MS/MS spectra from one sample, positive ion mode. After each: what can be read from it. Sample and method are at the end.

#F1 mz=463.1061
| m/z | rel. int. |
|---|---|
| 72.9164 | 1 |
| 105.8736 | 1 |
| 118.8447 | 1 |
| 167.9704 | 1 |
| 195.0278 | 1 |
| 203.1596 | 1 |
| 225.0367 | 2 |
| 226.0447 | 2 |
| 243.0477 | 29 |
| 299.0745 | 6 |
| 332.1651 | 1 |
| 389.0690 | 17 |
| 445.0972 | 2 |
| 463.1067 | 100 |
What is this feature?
Assigned ions: 389.0690 C13H18NaO12+, 299.0745 C11H16NaO8+, 243.0477 C8H12NaO7+. Ion formula probably C16H24NaO14+. Confidence 0.81. tR 426 s.

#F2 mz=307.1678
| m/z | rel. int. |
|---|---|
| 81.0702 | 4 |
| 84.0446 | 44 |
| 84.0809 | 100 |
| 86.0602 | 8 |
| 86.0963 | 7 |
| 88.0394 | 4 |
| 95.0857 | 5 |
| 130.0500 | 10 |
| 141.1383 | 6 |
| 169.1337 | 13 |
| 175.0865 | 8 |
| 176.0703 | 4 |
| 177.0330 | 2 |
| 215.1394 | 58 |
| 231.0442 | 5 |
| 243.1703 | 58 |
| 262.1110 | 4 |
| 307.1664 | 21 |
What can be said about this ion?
Low-mass fragments fit 169.1337 C9H17N2O+, 141.1383 C8H17N2+, 130.0500 C5H8NO3+, 95.0857 C7H11+, 86.0963 C5H12N+, 86.0602 C4H8NO+, 84.0809 C5H10N+, 84.0446 C4H6NO+. Formula candidates: C13H27N2O4S+ (92% of fragment height). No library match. tR 426 s.

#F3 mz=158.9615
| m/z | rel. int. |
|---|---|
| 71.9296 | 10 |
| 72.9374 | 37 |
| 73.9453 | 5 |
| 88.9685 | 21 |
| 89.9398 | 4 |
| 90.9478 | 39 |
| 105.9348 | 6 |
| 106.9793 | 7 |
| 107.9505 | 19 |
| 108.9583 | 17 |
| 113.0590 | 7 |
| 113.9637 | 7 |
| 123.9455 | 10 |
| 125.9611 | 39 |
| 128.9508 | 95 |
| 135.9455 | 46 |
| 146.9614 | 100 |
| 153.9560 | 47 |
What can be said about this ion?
Reads as inorganic or metal-containing ion. Confidence 0.80. tR 428 s.

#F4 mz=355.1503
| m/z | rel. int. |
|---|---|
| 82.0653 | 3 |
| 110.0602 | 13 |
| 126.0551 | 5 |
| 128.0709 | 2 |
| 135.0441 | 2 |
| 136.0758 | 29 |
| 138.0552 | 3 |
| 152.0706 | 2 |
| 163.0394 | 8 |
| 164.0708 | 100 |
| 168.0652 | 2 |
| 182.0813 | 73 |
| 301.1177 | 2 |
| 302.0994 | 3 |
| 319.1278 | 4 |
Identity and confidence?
Formula candidates: C16H23N2O7+ (96% of fragment height). If right, neutral C16H22N2O7, [M+H]+. Assuming C16H23N2O7+: fragments: 182.0813 C9H12NO3+, 164.0708 C9H10NO2+, 163.0394 C9H7O3+, 136.0758 C8H10NO+, 126.0551 C6H8NO2+, 110.0602 C6H8NO+. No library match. tR 429 s.

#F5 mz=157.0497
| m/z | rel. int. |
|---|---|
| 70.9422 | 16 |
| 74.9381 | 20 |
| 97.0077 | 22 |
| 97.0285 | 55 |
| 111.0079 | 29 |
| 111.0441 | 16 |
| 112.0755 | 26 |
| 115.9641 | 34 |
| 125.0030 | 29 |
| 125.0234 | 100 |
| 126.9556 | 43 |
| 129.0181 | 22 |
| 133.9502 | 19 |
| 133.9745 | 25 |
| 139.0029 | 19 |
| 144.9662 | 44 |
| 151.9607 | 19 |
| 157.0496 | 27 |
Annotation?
Precursor loses C2H4 to 129.0181, CH4O to 125.0234, C2H6O to 111.0079, C2H4O2 to 97.0285. Fragments: 125.0234 C6H5O3+, 111.0079 C5H3O3+, 97.0285 C5H5O2+. Composition C7H9O4+; not identified further. Some main peaks are unassigned, so the spectrum may be mixed. tR 431 s.

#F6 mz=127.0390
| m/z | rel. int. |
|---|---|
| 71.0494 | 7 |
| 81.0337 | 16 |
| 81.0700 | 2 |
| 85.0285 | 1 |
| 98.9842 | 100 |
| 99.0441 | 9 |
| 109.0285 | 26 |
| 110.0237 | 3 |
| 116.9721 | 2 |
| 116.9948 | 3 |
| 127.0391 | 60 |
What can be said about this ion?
Precursor loses H2O to 109.0285, CH2O2 to 81.0337. Peaks explained: 109.0285 C6H5O2+, 81.0337 C5H5O+. Composition C6H7O3+; not identified further. tR 431 s.

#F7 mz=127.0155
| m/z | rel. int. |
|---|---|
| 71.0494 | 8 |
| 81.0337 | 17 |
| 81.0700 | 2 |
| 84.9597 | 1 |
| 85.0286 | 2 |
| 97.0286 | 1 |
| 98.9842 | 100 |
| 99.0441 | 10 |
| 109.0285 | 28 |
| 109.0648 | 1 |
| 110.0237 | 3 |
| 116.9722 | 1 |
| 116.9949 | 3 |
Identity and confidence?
Precursor loses C2H4 to 98.9842. Tentatively Ethyl dihydrogen phosphate, CCOP(=O)(O)O (C2H7O4P, [M+H]+). Class: Organic phosphoric acids and derivatives. Confidence 0.57. tR 431 s.
Candidates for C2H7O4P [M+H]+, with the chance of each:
- Ethyl dihydrogen phosphate, CCOP(=O)(O)O: 57%
- none of these: 43%

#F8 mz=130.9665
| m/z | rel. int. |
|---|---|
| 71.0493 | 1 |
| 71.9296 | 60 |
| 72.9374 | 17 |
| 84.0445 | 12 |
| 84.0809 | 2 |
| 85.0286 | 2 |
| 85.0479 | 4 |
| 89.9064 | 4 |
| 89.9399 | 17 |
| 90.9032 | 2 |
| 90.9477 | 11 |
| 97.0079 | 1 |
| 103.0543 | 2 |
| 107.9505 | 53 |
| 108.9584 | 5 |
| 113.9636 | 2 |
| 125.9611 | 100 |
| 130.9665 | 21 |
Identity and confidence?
Reads as inorganic or metal-containing ion. Confidence 0.80. tR 433 s.

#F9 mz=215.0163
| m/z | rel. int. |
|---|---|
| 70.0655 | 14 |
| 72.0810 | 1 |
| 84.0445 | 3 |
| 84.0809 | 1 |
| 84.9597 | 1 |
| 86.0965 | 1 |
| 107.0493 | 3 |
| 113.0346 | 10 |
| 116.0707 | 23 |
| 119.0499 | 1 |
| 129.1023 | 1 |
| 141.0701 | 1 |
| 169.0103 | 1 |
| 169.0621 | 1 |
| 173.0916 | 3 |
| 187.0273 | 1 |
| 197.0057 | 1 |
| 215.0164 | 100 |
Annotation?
Reads as inorganic or metal-containing ion. This scan alone may not settle the call. Confidence 0.78. tR 433 s.

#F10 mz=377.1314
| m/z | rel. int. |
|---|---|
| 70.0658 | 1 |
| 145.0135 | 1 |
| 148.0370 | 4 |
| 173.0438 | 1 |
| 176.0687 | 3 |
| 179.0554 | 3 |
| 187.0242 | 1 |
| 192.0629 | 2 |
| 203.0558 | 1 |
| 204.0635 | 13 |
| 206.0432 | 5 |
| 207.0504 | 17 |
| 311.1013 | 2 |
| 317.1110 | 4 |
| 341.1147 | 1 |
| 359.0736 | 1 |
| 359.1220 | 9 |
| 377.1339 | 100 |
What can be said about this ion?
Precursor loses H2O to 359.1220, C2H4O2 to 317.1110. Formula candidates: C16H22N2NaO7+ (95% of fragment height). If right, neutral C16H22N2O7, [M+Na]+. Assuming C16H22N2NaO7+: main product ions: 359.1220 C16H20N2NaO6+, 317.1110 C14H18N2NaO5+, 207.0504 C7H11O7+, 206.0432 C8H9NNaO4+, 204.0635 C9H11NNaO3+, 148.0370 C6H7NNaO2+. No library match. tR 434 s.

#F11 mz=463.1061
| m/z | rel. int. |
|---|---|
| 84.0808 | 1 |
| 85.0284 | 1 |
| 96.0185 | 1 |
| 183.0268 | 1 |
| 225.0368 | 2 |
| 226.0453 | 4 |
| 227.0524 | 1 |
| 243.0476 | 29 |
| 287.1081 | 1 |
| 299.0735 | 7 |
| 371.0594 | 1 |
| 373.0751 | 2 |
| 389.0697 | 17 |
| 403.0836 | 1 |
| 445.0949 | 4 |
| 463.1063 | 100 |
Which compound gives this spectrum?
Precursor loses H2O to 445.0949. Fragment formulas: 389.0697 C13H18NaO12+, 243.0476 C8H12NaO7+. Ion formula probably C16H24NaO14+. Confidence 0.81. tR 435 s.

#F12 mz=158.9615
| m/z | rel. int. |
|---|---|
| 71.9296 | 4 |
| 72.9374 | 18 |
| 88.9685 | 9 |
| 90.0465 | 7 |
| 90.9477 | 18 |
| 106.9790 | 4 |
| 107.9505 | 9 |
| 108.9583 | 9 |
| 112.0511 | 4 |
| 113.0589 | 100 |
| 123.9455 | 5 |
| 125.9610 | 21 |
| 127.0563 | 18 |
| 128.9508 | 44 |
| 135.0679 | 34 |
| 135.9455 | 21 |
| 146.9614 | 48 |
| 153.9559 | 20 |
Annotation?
Reads as inorganic or metal-containing ion. This scan alone may not settle the call. Confidence 0.78. tR 437 s.

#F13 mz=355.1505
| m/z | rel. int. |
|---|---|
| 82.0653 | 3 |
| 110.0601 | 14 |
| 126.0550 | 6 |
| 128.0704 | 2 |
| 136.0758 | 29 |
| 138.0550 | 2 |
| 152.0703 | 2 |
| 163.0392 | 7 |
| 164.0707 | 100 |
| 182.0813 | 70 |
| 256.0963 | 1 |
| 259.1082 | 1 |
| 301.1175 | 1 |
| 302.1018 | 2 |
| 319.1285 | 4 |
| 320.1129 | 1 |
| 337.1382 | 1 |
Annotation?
Ion formula probably C16H23N2O7+. Another ion of the same compound would help confirm this. Confidence 0.87. tR 438 s.

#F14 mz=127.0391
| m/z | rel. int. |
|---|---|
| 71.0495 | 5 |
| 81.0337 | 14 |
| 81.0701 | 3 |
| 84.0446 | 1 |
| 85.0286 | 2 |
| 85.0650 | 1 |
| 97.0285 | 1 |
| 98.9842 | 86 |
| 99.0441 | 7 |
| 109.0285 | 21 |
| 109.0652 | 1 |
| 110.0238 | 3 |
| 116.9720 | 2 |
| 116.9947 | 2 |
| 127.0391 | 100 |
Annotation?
Precursor loses H2O to 109.0285, CH2O2 to 81.0337. Assigned ions: 109.0285 C6H5O2+, 99.0441 C5H7O2+, 81.0337 C5H5O+. Composition C6H7O3+; not identified further. tR 440 s.

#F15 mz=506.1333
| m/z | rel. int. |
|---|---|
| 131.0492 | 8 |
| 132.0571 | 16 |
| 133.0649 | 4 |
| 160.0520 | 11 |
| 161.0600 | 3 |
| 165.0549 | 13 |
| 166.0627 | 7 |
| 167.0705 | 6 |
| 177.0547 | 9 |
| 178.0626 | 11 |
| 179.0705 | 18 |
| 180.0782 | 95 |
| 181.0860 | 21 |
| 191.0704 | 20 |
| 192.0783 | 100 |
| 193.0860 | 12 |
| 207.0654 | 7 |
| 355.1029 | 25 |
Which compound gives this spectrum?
Formula candidates: C20H28NO12S+ (98% of fragment height). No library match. tR 441 s.

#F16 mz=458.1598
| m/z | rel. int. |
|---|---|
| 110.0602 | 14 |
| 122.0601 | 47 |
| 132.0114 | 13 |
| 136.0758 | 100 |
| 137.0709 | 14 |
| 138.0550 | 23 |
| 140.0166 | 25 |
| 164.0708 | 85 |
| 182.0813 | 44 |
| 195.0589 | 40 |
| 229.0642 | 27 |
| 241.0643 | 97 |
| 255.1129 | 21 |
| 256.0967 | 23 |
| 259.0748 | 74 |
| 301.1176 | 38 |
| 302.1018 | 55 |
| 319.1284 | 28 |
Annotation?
Fragment formulas: 182.0813 C9H12NO3+, 164.0708 C9H10NO2+, 136.0758 C8H10NO+, 122.0601 C7H8NO+. C19H28N3O8S+; most likely C19H27N3O8S as [M+H]+. No structure assigned. Confidence 0.81. tR 442 s.

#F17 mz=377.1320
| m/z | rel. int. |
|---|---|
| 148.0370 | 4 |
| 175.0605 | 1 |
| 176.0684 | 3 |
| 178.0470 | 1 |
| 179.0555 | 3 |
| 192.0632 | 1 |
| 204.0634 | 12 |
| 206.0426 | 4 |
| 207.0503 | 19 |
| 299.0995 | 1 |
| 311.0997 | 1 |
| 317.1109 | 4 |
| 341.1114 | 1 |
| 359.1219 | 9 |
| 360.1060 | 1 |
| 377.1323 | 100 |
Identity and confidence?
Precursor loses H2O to 359.1219, C2H4O2 to 317.1109. Ion formula probably C16H22N2NaO7+. Another ion of the same compound would help confirm this. Confidence 0.55. tR 452 s.

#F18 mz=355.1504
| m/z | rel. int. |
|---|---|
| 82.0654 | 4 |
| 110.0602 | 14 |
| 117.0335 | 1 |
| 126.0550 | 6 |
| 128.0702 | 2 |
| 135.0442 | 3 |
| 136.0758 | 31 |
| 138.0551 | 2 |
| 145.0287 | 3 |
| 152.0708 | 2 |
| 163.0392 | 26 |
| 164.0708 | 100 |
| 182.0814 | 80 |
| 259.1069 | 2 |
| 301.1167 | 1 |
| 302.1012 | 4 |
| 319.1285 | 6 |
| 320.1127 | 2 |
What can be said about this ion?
Ion formula probably C16H23N2O7+. Another ion of the same compound would help confirm this. Confidence 0.72. tR 456 s.

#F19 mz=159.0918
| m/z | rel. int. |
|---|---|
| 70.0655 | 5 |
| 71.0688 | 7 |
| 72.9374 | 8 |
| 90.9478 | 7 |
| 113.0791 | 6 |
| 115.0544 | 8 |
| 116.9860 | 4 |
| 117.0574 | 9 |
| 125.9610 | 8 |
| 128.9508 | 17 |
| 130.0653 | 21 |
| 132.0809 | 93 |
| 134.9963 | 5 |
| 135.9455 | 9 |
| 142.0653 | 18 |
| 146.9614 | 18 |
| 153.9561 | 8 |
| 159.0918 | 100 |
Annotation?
Precursor loses NH3 to 142.0653, HCN to 132.0809. Tentatively 1,5-Naphthalenediamine, Nc1cccc2c(N)cccc12 (C10H10N2, [M+H]+). Confidence 0.56. tR 457 s.
Candidates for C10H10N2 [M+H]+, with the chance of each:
- 1,5-Naphthalenediamine, Nc1cccc2c(N)cccc12: 56%
- none of these: 44%

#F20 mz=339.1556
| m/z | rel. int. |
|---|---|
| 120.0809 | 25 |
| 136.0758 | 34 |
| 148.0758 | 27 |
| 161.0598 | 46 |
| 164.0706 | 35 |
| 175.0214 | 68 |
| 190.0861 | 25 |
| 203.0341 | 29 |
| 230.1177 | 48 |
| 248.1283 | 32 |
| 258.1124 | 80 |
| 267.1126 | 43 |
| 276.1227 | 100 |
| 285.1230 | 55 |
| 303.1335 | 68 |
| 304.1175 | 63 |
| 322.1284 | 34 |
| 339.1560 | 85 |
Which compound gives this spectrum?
Precursor loses NH3 to 322.1284, H2O + NH3 to 304.1175, 2 H2O to 303.1335, 3 H2O to 285.1230. C16H23N2O6+; most likely C16H22N2O6 as [M+H]+. No structure assigned. This scan alone may not settle the call. Confidence 0.77. tR 460 s.

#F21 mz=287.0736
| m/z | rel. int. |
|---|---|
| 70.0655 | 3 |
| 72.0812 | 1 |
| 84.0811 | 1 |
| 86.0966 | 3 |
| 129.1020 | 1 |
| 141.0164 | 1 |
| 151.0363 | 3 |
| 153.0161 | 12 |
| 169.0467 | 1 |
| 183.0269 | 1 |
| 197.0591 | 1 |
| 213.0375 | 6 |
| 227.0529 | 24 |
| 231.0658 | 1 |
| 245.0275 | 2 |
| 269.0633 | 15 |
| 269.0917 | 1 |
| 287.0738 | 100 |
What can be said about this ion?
Precursor loses H2O to 269.0633, C2H4O2 to 227.0529. Low-mass fragments fit 86.0966 C5H12N+, 84.0811 C5H10N+, 70.0655 C4H8N+. Formula: undetermined. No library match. tR 461 s.

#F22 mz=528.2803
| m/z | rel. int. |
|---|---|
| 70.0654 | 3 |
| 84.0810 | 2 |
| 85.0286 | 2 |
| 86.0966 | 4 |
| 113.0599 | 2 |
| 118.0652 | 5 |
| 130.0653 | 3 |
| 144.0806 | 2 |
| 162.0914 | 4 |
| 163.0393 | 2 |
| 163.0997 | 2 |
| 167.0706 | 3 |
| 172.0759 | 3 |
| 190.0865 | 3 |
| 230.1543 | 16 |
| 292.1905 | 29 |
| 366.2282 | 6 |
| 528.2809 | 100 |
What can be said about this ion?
Precursor loses C6H10O5 to 366.2282. Assigned ions: 366.2282 C20H32NO5+, 292.1905 C17H26NO3+, 230.1543 C15H20NO+. Ion formula probably C26H42NO10+. Confidence 0.77. tR 481 s.

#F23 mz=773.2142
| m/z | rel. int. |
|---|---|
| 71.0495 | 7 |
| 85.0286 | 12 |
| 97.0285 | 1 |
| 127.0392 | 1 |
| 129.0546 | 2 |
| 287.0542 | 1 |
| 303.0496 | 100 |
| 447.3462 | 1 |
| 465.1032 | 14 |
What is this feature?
Assigned ions: 465.1032 C21H21O12+, 303.0496 C15H11O7+, 85.0286 C4H5O2+, 71.0495 C4H7O+. C33H41O21+; most likely C33H40O21 as [M+H]+. No structure assigned. Confidence 1.00. tR 482 s.
Candidates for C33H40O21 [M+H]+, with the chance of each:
- CC1OC(OC2C(Oc3c(-c4ccc(O)c(O)c4)oc4cc(OC5OC(CO)C(O)C(O)C5O)cc(O)c4c3=O)OC(CO)C(O)C2O)C(O)C(O)C1O: 8%
- CC1OC(OCC2OC(Oc3c(-c4ccc(O)cc4)oc4cc(O)c(OC5OC(CO)C(O)C(O)C5O)c(O)c4c3=O)C(O)C(O)C2O)C(O)C(O)C1O: 4%
- CC1OC(OCC2OC(Oc3cc(O)c4c(=O)c(OC5OC(CO)C(O)C(O)C5O)c(-c5ccc(O)c(O)c5)oc4c3)C(O)C(O)C2O)C(O)C(O)C1O: 3%
- none of these: 85%

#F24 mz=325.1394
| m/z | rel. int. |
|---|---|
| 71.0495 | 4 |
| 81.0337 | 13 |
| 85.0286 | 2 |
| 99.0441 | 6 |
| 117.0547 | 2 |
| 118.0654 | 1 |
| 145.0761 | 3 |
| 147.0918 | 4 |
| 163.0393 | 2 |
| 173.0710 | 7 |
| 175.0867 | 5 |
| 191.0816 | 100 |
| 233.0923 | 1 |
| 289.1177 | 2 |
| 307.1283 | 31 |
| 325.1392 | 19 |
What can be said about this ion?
Precursor loses H2O to 307.1283. Assigned ions: 307.1283 C15H19N2O5+, 191.0816 C10H11N2O2+, 175.0867 C10H11N2O+, 173.0710 C10H9N2O+, 99.0441 C5H7O2+, 81.0337 C5H5O+. Likely Quinoxalinedione + 2Methyl +, Cc1cc2[nH]c(=O)c(=O)n(CC(O)C(O)C(O)CO)c2cc1C (C15H20N2O6, [M+H]+). Confidence 0.84. tR 488 s.
Candidates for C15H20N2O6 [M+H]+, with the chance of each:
- Quinoxalinedione + 2Methyl +, Cc1cc2[nH]c(=O)c(=O)n(CC(O)C(O)C(O)CO)c2cc1C: 84%
- none of these: 16%

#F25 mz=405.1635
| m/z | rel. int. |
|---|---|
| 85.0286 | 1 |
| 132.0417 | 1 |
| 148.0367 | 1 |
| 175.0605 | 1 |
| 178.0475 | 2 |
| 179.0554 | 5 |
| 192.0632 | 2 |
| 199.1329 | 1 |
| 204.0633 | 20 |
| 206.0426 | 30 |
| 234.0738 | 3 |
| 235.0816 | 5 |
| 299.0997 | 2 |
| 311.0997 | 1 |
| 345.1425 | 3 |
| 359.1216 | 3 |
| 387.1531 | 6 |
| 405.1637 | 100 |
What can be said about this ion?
Precursor loses H2O to 387.1531, C2H6O to 359.1216, C2H4O2 to 345.1425. Formula candidates: C18H26N2NaO7+ (100% of fragment height). If right, neutral C18H26N2O7, [M+Na]+. Assuming C18H26N2NaO7+: fragment formulas: 387.1531 C18H24N2NaO6+, 206.0426 C8H9NNaO4+, 204.0633 C9H11NNaO3+, 179.0554 C6H11O6+. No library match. tR 491 s.

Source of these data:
Sample origin: Solanum lycopersicum
Instrument: Q Exactive
Material: Seedling
Extract: methanol-water (1:1)
Time: 2 days post planting
Method: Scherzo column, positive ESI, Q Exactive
Project: Tomato Endophyte Positive Mode
MassIVE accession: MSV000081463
